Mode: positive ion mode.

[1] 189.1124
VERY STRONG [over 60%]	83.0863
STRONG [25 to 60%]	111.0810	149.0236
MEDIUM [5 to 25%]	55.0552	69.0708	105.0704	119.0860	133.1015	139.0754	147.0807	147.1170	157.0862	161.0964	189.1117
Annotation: Tentatively Azelaic acid, O=C(O)CCCCCCCC(=O)O or a related isomer (C9H16O4, [M+H]+). (p = 0.53). Retention time: 10.0 min.
Peak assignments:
  55.0552: C4H7+ loss of C5H10O4
  69.0708: C5H9+ loss of C4H8O4
  83.0863: C6H11+ loss of C3H6O4
  105.0704: C8H9+ loss of CH8O4
  111.0810: C7H11O+ loss of C2H6O3
  139.0754: C8H11O2+ loss of CH6O2
  157.0862: C8H13O3+ loss of CH4O
  189.1117: C9H17O4+ (precursor)
Ranked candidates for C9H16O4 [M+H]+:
  8% Suberic acid monomethyl ester, COC(=O)CCCCCCC(=O)O
  4% Azelaic acid, O=C(O)CCCCCCCC(=O)O
  88% something else

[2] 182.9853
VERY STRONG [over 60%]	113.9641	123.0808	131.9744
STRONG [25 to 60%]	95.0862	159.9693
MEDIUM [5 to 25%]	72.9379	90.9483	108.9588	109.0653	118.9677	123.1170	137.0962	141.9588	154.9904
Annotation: Likely inorganic or metal-containing ion. (p = 0.80). Retention time: 10.0 min.

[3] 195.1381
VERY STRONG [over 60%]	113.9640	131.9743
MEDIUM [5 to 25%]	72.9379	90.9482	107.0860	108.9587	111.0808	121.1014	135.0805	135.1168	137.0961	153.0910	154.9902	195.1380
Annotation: The ion is C12H19O2+. Some main peaks are unassigned, so the spectrum may be mixed. Retention time: 10.0 min.

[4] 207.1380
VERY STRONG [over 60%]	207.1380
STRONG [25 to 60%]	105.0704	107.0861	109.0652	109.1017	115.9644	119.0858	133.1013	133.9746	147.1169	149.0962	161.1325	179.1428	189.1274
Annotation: The ion is C13H19O2+. (p = 1.00). Retention time: 10.0 min.
Peak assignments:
  105.0704: C8H9+ loss of C5H10O2
  107.0861: C8H11+ loss of C5H8O2
  109.0652: C7H9O+ loss of C6H10O
  109.1017: C8H13+ loss of C5H6O2
  119.0858: C9H11+ loss of C4H8O2
  147.1169: C11H15+ loss of C2H4O2
  149.0962: C10H13O+ loss of C3H6O
  161.1325: C12H17+ loss of CH2O2
  179.1428: C12H19O+ loss of CO
  189.1274: C13H17O+ loss of H2O
  207.1380: C13H19O2+ (precursor)

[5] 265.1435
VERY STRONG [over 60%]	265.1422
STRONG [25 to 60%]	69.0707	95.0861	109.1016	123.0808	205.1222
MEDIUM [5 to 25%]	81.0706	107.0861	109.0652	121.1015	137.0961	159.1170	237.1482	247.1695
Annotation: Ion formula probably C15H21O4+. Possibly formed in the source. (p = 0.78). Retention time: 10.1 min.
Peak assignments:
  69.0707: C5H9+ loss of C10H12O4
  81.0706: C6H9+ loss of C9H12O4
  95.0861: C7H11+ loss of C8H10O4
  107.0861: C8H11+ loss of C7H10O4
  109.0652: C7H9O+ loss of C8H12O3
  109.1016: C8H13+ loss of C7H8O4
  159.1170: C12H15+ loss of C3H6O4
  205.1222: C13H17O2+ loss of C2H4O2
  237.1482: C14H21O3+ loss of CO
  265.1422: C15H21O4+ (precursor)

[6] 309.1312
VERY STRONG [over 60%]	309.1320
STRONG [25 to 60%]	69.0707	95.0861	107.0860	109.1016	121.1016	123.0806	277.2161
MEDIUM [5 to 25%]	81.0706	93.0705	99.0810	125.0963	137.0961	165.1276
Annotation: The ion is C14H22NaO6+. This ion alone may not settle the call. (p = 0.93). Retention time: 10.1 min.
Peak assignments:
  69.0707: C5H9+
  81.0706: C6H9+
  93.0705: C7H9+
  95.0861: C7H11+
  99.0810: C6H11O+
  107.0860: C8H11+
  109.1016: C8H13+
  125.0963: C8H13O+ loss of C6H9NaO5
  309.1320: C14H22NaO6+ (precursor)

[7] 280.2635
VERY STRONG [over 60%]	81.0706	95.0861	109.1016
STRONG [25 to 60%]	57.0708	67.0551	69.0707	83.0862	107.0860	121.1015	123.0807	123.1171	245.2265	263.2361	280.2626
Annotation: Ion formula probably C18H34NO+. (p = 0.80). Retention time: 10.1 min.
Peak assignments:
  57.0708: C4H9+
  67.0551: C5H7+
  69.0707: C5H9+
  81.0706: C6H9+ loss of C12H25NO
  83.0862: C6H11+ loss of C12H23NO
  95.0861: C7H11+ loss of C11H23NO
  107.0860: C8H11+ loss of C10H23NO
  109.1016: C8H13+ loss of C10H21NO
  123.1171: C9H15+ loss of C9H19NO
  245.2265: C18H29+ loss of H2O + NH3
  263.2361: C18H31O+ loss of NH3
  280.2626: C18H34NO+ (precursor)

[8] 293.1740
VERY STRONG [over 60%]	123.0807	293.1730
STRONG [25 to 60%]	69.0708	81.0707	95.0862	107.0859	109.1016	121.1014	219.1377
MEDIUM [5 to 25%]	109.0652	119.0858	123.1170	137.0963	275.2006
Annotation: C17H25O4+; most likely C17H24O4 as [M+H]+. No structure assigned. (p = 0.85). Retention time: 10.1 min.
Peak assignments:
  69.0708: C5H9+
  81.0707: C6H9+
  95.0862: C7H11+ loss of C10H14O4
  107.0859: C8H11+ loss of C9H14O4
  109.0652: C7H9O+ loss of C10H16O3
  109.1016: C8H13+ loss of C9H12O4
  119.0858: C9H11+ loss of C8H14O4
  123.1170: C9H15+ loss of C8H10O4
  219.1377: C14H19O2+ loss of C3H6O2
  293.1730: C17H25O4+ (precursor)

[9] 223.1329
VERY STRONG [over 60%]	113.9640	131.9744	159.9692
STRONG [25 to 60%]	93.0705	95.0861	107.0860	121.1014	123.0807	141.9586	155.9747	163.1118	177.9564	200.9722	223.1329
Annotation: C13H19O3+; most likely C13H18O3 as [M+H]+. No structure assigned. (p = 0.82). Retention time: 10.1 min.
Peak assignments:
  93.0705: C7H9+ loss of C6H10O3
  95.0861: C7H11+ loss of C6H8O3
  107.0860: C8H11+ loss of C5H8O3
  163.1118: C11H15O+ loss of C2H4O2
  223.1329: C13H19O3+ (precursor)

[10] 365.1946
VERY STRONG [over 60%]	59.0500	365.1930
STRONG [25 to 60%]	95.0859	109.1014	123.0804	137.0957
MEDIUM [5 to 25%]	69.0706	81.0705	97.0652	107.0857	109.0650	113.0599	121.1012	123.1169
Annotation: C20H29O6+; most likely C20H28O6 as [M+H]+. No structure assigned. (p = 0.85). Retention time: 10.1 min.
Peak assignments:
  59.0500: C3H7O+
  69.0706: C5H9+
  81.0705: C6H9+
  95.0859: C7H11+
  97.0652: C6H9O+
  107.0857: C8H11+
  109.0650: C7H9O+
  109.1014: C8H13+
  113.0599: C6H9O2+
  123.1169: C9H15+

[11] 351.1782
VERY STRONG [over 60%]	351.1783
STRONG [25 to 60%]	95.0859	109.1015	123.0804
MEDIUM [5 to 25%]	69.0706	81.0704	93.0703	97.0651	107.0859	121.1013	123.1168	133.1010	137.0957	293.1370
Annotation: Ion formula probably C19H27O6+. This ion alone may not settle the call. (p = 0.66). Retention time: 10.1 min.
Peak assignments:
  69.0706: C5H9+
  81.0704: C6H9+
  93.0703: C7H9+
  95.0859: C7H11+
  97.0651: C6H9O+
  107.0859: C8H11+
  109.1015: C8H13+
  123.1168: C9H15+
  293.1370: C16H21O5+ loss of C3H6O
  351.1783: C19H27O6+ (precursor)

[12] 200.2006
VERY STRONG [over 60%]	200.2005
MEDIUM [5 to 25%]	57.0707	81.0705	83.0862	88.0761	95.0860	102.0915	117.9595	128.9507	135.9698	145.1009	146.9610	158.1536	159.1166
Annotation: C12H26NO+; most likely C12H25NO as [M+H]+. No structure assigned. Retention time: 10.1 min.

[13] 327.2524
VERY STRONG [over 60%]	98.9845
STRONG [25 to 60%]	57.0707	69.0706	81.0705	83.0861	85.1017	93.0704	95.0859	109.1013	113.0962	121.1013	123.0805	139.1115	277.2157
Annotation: The ion is C19H35O4+. (p = 1.00). Retention time: 10.1 min.
Peak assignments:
  57.0707: C4H9+
  69.0706: C5H9+
  81.0705: C6H9+
  83.0861: C6H11+
  85.1017: C6H13+
  93.0704: C7H9+
  95.0859: C7H11+
  109.1013: C8H13+
  113.0962: C7H13O+
  139.1115: C9H15O+ loss of C10H20O3
  277.2157: C18H29O2+ loss of CH6O2

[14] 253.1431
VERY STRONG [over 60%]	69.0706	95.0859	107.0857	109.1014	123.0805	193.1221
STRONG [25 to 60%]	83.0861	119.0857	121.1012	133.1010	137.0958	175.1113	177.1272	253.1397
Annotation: Mass differences fit C2H4O2 to 193.1221, C6H10O4 to 107.0857. Tentative formulas, best first: C14H21O4+ 0.77; C12H22NaO4+ 0.09. If right, neutral C14H20O4, [M+H]+. Under C14H21O4+: fragments: 193.1221 C12H17O2+, 177.1272 C12H17O+, 175.1113 C12H15O+, 119.0857 C9H11+, 109.1014 C8H13+, 107.0857 C8H11+, 95.0859 C7H11+, 83.0861 C6H11+, 69.0706 C5H9+. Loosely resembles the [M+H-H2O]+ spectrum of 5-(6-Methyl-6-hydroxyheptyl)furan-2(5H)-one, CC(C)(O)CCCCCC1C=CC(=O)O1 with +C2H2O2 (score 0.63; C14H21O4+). Retention time: 10.1 min.

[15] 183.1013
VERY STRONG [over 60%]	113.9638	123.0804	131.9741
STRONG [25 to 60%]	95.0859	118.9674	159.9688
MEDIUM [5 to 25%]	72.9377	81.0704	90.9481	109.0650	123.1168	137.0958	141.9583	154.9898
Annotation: C10H15O3+; most likely C10H14O3 as [M+H]+. No structure assigned. Some main peaks are unassigned, so the spectrum may be mixed. Retention time: 10.1 min.

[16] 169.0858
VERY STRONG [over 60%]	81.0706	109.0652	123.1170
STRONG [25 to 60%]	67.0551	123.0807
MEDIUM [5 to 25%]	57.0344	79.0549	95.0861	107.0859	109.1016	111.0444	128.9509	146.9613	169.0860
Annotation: C9H13O3+; most likely C9H12O3 as [M+H]+. No structure assigned. (p = 0.75). Retention time: 10.2 min.
Peak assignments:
  57.0344: C3H5O+ loss of C6H8O2
  67.0551: C5H7+ loss of C4H6O3
  79.0549: C6H7+ loss of C3H6O3
  81.0706: C6H9+ loss of C3H4O3
  95.0861: C7H11+ loss of C2H2O3
  107.0859: C8H11+ loss of CH2O3
  109.0652: C7H9O+ loss of C2H4O2
  111.0444: C6H7O2+ loss of C3H6O
  169.0860: C9H13O3+ (precursor)

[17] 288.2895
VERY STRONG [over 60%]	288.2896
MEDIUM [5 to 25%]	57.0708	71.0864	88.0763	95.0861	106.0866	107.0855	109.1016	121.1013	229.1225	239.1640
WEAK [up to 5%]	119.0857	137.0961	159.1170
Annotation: Ion formula probably C17H38NO2+. (p = 0.66). Retention time: 10.2 min.
Peak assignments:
  57.0708: C4H9+
  71.0864: C5H11+
  88.0763: C4H10NO+
  95.0861: C7H11+ loss of C10H27NO2
  106.0866: C4H12NO2+ loss of C13H26
  107.0855: C8H11+ loss of C9H27NO2
  109.1016: C8H13+ loss of C9H25NO2
  288.2896: C17H38NO2+ (precursor)
Ranked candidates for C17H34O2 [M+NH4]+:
  24% Methyl hexadecanoate, CCCCCCCCCCCCCCCC(=O)OC
  11% FA 17:0, CCCCCCCCCCCCCCCCC(=O)O
  65% something else

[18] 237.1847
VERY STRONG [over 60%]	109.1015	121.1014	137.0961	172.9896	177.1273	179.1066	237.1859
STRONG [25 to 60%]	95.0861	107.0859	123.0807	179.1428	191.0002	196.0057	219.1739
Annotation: C15H25O2+; most likely C15H24O2 as [M+H]+. No structure assigned. (p = 0.82). Retention time: 10.2 min.
Peak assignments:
  95.0861: C7H11+ loss of C8H14O2
  107.0859: C8H11+ loss of C7H14O2
  109.1015: C8H13+ loss of C7H12O2
  177.1273: C12H17O+ loss of C3H8O
  179.1066: C11H15O2+ loss of C4H10
  179.1428: C12H19O+ loss of C3H6O
  219.1739: C15H23O+ loss of H2O
  237.1859: C15H25O2+ (precursor)

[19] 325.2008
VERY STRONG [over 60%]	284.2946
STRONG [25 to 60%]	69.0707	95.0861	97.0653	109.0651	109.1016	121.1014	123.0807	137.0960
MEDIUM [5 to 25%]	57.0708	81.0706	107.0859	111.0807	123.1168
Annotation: Fragments with one fitting formula: 69.0707 C5H9+, 57.0708 C4H9+. Retention time: 10.2 min.

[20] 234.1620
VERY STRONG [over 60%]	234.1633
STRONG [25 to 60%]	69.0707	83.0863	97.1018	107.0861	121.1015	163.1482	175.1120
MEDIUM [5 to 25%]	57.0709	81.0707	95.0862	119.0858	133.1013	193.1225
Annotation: Tentatively 12-chlorododecanamide, NC(=O)CCCCCCCCCCCCl or a related isomer (C12H24ClNO, [M+H]+). A better scan would help confirm this. (p = 0.62). Retention time: 10.2 min.
Peak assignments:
  57.0709: C4H9+ loss of C8H16ClNO
  69.0707: C5H9+ loss of C7H16ClNO
  81.0707: C6H9+ loss of C6H16ClNO
  83.0863: C6H11+ loss of C6H14ClNO
  95.0862: C7H11+ loss of C5H14ClNO
  97.1018: C7H13+ loss of C5H12ClNO
  107.0861: C8H11+ loss of C4H14ClNO
  234.1633: C12H25ClNO+ (precursor)
Ranked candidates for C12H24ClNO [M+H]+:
  62% 12-chlorododecanamide, NC(=O)CCCCCCCCCCCCl
  38% something else

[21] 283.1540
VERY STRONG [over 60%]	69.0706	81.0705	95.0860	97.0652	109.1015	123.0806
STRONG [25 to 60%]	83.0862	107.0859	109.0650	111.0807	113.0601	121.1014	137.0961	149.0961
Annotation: C15H23O5+; most likely C15H22O5 as [M+H]+. No structure assigned. (p = 0.78). Retention time: 10.3 min.
Peak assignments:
  69.0706: C5H9+
  81.0705: C6H9+
  83.0862: C6H11+
  95.0860: C7H11+ loss of C8H12O5
  97.0652: C6H9O+ loss of C9H14O4
  107.0859: C8H11+ loss of C7H12O5
  109.0650: C7H9O+ loss of C8H14O4
  109.1015: C8H13+ loss of C7H10O5
  111.0807: C7H11O+ loss of C8H12O4
  113.0601: C6H9O2+ loss of C9H14O3
  149.0961: C10H13O+ loss of C5H10O4

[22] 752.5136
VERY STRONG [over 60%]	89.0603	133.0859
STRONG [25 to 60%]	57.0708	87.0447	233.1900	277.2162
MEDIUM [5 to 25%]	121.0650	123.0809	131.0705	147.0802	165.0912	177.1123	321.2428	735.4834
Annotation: Likely CC(C)(C)CC(C)(C)c1ccc(OCCOCCOCCOCCOCCOCCOCCOCCOCCOCCOCCOCCO)cc1 (C38H70O13, [M+NH4]+). Class: Benzene and substituted derivatives. (p = 0.73). Retention time: 10.3 min.
Peak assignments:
  57.0708: C4H9+ from *C(C)(C)C
  87.0447: C4H7O2+
  89.0603: C4H9O2+ from *CCOCCO
  121.0650: C8H9O+
  131.0705: C6H11O3+
  147.0802: C10H11O+
  165.0912: C10H13O2+
  177.1123: C8H17O4+ from *CCOCCOCCOCCO
  233.1900: C16H25O+ from *CCOc1ccc(C(C)(C)CC(C)(C)C)cc1
  277.2162: C18H29O2+ from *CCOCCOc1ccc(C(C)(C)CC(C)(C)C)cc1
  321.2428: C20H33O3+ from *CCOCCOCCOc1ccc(C(C)(C)CC(C)(C)C)cc1
Ranked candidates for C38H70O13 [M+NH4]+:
  73% CC(C)(C)CC(C)(C)c1ccc(OCCOCCOCCOCCOCCOCCOCCOCCOCCOCCOCCOCCO)cc1
  4% CCCCCCCCc1ccc(OCCOCCOCCOCCOCCOCCOCCOCCOCCOCCOCCOCCO)cc1
  23% something else

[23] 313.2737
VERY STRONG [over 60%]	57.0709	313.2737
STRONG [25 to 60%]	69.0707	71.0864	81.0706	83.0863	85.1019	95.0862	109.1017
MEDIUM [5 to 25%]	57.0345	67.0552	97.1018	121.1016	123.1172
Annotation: Tentatively the lipid MG 16:0 (C19H38O4, [M+H-H2O]+). (p = 0.68). Retention time: 10.4 min.
Peak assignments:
  57.0345: C3H5O+
  57.0709: C4H9+
  67.0552: C5H7+
  69.0707: C5H9+
  71.0864: C5H11+
  81.0706: C6H9+
  83.0863: C6H11+
  85.1019: C6H13+
  95.0862: C7H11+
  97.1018: C7H13+
  109.1017: C8H13+
  123.1172: C9H15+ loss of C10H22O3
  313.2737: C19H37O3+ (precursor)

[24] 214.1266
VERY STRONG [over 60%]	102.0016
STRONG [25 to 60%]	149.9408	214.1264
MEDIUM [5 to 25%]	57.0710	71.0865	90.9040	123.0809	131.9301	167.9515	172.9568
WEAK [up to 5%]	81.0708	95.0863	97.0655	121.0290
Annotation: C11H20NOS+; most likely C11H19NOS as [M+H]+. No structure assigned. A better scan would help confirm this. (p = 0.71). Retention time: 10.4 min.
Peak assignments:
  57.0710: C4H9+ loss of C7H11NOS
  71.0865: C5H11+ loss of C6H9NOS
  81.0708: C6H9+ loss of C5H11NOS
  95.0863: C7H11+ loss of C4H9NOS
  97.0655: C6H9O+ loss of C5H11NS
  102.0016: C3H4NOS+ loss of C8H16
  214.1264: C11H20NOS+ (precursor)

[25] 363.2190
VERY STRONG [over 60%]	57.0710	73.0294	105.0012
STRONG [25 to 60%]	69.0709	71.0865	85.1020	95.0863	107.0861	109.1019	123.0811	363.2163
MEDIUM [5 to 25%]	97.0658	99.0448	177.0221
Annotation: Ion formula probably C19H32NaO5+. This ion alone may not settle the call. (p = 0.82). Retention time: 10.4 min.
Peak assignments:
  57.0710: C4H9+
  69.0709: C5H9+
  71.0865: C5H11+
  73.0294: C3H5O2+
  85.1020: C6H13+
  95.0863: C7H11+
  97.0658: C6H9O+
  99.0448: C5H7O2+
  107.0861: C8H11+
  109.1019: C8H13+
  363.2163: C19H32NaO5+ (precursor)

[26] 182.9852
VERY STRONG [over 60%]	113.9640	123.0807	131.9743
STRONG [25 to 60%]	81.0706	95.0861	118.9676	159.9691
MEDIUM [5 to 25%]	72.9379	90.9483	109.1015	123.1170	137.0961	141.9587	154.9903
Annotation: Likely inorganic or metal-containing ion. (p = 0.80). Retention time: 10.5 min.

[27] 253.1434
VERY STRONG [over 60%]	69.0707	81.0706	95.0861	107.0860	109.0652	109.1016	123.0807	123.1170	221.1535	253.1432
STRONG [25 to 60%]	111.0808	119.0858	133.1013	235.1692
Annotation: The ion is C14H21O4+. A better scan would help confirm this. (p = 0.91). Retention time: 10.5 min.
Peak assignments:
  69.0707: C5H9+ loss of C9H12O4
  81.0706: C6H9+ loss of C8H12O4
  95.0861: C7H11+ loss of C7H10O4
  107.0860: C8H11+ loss of C6H10O4
  109.0652: C7H9O+ loss of C7H12O3
  109.1016: C8H13+ loss of C6H8O4
  111.0808: C7H11O+ loss of C7H10O3
  119.0858: C9H11+ loss of C5H10O4
  123.1170: C9H15+ loss of C5H6O4
  253.1432: C14H21O4+ (precursor)

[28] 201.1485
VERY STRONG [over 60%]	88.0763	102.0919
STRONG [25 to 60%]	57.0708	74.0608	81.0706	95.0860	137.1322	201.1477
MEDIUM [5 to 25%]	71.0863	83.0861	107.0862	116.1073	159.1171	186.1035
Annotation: C11H21O3+; most likely C11H20O3 as [M+H]+. No structure assigned. (p = 0.94). Retention time: 10.6 min.
Peak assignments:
  57.0708: C4H9+ loss of C7H12O3
  71.0863: C5H11+ loss of C6H10O3
  81.0706: C6H9+ loss of C5H12O3
  83.0861: C6H11+ loss of C5H10O3
  95.0860: C7H11+ loss of C4H10O3
  107.0862: C8H11+ loss of C3H10O3
  137.1322: C10H17+ loss of CH2O2 + H2O
  201.1477: C11H21O3+ (precursor)

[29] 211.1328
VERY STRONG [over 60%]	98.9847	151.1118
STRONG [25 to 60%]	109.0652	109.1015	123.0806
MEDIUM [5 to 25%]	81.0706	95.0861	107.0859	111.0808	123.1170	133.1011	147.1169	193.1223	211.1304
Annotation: C12H19O3+; most likely C12H18O3 as [M+H]+. No structure assigned. (p = 0.74). Retention time: 10.6 min.
Peak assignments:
  81.0706: C6H9+ loss of C6H10O3
  95.0861: C7H11+ loss of C5H8O3
  107.0859: C8H11+ loss of C4H8O3
  109.0652: C7H9O+ loss of C5H10O2
  109.1015: C8H13+ loss of C4H6O3
  111.0808: C7H11O+ loss of C5H8O2
  123.1170: C9H15+ loss of C3H4O3
  147.1169: C11H15+ loss of CH2O2 + H2O
  151.1118: C10H15O+ loss of C2H4O2
  193.1223: C12H17O2+ loss of H2O

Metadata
Listed for the study as a whole: Synechococcus, environmental samples
Instrument: Q Exactive
Method: Pos mode, MS2
Study: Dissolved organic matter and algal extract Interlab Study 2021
Tags: Marine water, Phytoplankton
